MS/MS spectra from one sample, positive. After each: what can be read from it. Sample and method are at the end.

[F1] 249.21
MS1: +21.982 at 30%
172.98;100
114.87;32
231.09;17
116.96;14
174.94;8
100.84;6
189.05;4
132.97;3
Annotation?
Ion formula probably C13H29O4+. The call may need more than this one scan. RT = 84.2 min Collision energy 35.

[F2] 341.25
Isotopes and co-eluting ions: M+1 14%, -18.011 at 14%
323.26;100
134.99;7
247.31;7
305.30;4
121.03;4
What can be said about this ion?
Ion formula probably C23H33O2+. The call may need more than this one scan. RT = 84.4 min Collision energy 35.

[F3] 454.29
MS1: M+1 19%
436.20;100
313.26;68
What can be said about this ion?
Ion formula probably C21H45NO7P+. The call may need more than this one scan. RT = 84.0 min Collision energy 35.

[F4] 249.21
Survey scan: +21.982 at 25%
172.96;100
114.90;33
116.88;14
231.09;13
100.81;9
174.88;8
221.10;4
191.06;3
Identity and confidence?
Ion formula probably C13H29O4+. The call may need more than this one scan. RT = 83.8 min Collision energy 35.

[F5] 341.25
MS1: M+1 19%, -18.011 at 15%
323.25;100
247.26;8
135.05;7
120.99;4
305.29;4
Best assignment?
Ion formula probably C23H33O2+. The call may need more than this one scan. RT = 84.9 min Collision energy 35.

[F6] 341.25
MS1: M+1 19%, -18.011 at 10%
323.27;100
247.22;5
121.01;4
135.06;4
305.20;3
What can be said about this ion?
Ion formula probably C23H33O2+. The call may need more than this one scan. RT = 83.8 min Collision energy 35.

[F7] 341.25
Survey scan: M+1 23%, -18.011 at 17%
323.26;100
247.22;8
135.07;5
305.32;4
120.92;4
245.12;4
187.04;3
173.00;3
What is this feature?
Ion formula probably C23H33O2+. The call may need more than this one scan. RT = 84.8 min Collision energy 35.

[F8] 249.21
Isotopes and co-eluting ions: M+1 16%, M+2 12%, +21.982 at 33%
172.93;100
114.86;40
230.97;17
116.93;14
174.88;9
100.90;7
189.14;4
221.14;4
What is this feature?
Ion formula probably C13H29O4+. The call may need more than this one scan. RT = 84.2 min Collision energy 35.

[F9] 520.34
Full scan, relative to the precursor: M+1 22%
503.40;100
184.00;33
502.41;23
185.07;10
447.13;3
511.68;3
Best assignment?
Ion formula probably C26H51NO7P+. The call may need more than this one scan. RT = 83.6 min Collision energy 35.

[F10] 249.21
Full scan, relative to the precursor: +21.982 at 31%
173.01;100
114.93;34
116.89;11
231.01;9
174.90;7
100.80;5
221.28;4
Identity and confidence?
Ion formula probably C13H29O4+. The call may need more than this one scan. RT = 84.6 min Collision energy 35.

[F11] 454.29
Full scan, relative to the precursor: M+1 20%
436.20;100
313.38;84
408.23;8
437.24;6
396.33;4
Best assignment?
Ion formula probably C21H45NO7P+. The call may need more than this one scan. RT = 84.0 min Collision energy 35.

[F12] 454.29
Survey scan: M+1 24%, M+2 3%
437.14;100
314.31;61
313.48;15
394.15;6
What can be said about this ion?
Ion formula probably C23H40N3O6+. The call may need more than this one scan. RT = 83.7 min Collision energy 35.

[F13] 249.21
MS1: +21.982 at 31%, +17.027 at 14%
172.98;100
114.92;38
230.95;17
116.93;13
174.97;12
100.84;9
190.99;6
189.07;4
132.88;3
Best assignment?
Ion formula probably C13H29O4+. The call may need more than this one scan. RT = 83.8 min Collision energy 35.

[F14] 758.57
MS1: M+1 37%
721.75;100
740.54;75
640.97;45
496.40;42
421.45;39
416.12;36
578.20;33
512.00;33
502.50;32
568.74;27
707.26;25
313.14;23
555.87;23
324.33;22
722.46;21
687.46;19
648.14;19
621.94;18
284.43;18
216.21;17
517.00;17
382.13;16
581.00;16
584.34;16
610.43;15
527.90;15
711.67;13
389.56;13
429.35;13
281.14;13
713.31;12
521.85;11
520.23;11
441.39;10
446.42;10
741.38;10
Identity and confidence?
Ion formula probably C42H81NO8P+. The call may need more than this one scan. RT = 83.6 min Collision energy 35.

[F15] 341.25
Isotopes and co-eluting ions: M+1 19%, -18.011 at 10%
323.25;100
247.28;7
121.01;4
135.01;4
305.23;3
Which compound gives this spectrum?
Ion formula probably C23H33O2+. The call may need more than this one scan. RT = 83.9 min Collision energy 35.

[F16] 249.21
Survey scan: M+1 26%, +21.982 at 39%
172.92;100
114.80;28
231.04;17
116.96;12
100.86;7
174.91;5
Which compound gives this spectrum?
Ion formula probably C13H29O4+. The call may need more than this one scan. RT = 84.7 min Collision energy 35.

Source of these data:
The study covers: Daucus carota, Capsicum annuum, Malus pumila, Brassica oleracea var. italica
Mass spectrometer: LTQ-FT (Thermo Fisher Scientific)
This injection: isolate: KDRI2022_SE62_KP007; tissue: flesh of fruit; organism: Vitis sp.
Study: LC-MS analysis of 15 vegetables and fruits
